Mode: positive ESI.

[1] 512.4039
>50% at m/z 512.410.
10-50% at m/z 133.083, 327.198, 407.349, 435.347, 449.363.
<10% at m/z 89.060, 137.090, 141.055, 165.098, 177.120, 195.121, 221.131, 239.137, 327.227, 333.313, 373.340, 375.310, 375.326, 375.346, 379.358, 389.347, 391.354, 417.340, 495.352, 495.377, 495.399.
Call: Losses from the precursor: NH3 to 495.377. By mass alone: 89.060 C4H9O2+. RT 5.0 min.

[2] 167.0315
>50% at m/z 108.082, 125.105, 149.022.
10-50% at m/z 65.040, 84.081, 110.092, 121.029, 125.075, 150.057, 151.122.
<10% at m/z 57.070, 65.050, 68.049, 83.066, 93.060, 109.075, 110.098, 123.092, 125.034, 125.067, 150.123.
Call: Losses from the precursor: H2O to 149.022. By mass alone: 65.040 C5H5+. RT 3.9 min.

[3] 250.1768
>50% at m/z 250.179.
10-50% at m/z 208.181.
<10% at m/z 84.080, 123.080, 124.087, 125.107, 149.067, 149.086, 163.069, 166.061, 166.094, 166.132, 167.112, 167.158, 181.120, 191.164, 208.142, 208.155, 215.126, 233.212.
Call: Best ion formula, uncertain: C13H25NNaO2+. Another ion of the same compound would help confirm this. RT 2.2 min.

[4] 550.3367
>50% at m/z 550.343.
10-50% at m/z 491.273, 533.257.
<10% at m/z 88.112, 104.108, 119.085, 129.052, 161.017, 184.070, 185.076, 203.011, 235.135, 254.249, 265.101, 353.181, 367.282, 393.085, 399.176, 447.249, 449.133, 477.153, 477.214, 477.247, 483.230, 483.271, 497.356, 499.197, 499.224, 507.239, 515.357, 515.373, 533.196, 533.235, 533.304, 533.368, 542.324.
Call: By mass alone: 119.085 C9H11+, 104.108 C5H14NO+. Commonly read as 104.108 (choline), though other structures fit. RT 1.3 min.

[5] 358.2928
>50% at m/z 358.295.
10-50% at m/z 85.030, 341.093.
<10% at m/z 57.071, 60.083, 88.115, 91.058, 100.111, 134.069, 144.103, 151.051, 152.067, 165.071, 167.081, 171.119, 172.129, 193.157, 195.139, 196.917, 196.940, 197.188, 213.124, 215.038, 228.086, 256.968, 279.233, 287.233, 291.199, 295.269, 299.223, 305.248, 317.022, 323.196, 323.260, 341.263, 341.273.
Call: Best ion formula, uncertain: C20H40NO4+. This spectrum alone may not be enough to confirm it. RT 0.7 min.

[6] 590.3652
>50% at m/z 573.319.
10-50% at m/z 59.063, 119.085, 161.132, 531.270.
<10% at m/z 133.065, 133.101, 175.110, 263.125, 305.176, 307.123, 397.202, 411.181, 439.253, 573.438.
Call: By mass alone: 133.101 C10H13+, 119.085 C9H11+. RT 3.1 min.

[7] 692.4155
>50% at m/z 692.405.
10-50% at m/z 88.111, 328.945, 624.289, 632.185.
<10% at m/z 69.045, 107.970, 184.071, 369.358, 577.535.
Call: By mass alone: 88.111 C5H14N+, 69.045 C3H5N2+. RT 4.6 min.

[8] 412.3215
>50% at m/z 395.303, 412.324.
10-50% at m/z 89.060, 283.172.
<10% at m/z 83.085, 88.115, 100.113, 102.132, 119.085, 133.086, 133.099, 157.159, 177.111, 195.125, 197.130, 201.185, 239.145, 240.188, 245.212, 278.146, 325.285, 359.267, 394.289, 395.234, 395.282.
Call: By mass alone: 100.113 C6H14N+, 89.060 C4H9O2+. Commonly read as 89.060 (polyethylene glycol unit), though other structures fit. RT 0.8 min.

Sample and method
Organism or sample type: Homo sapiens
Material: plasma
Clinical group: scleroderma, low risk of PAH
Method: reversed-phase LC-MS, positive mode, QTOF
Treatment: rest
Title: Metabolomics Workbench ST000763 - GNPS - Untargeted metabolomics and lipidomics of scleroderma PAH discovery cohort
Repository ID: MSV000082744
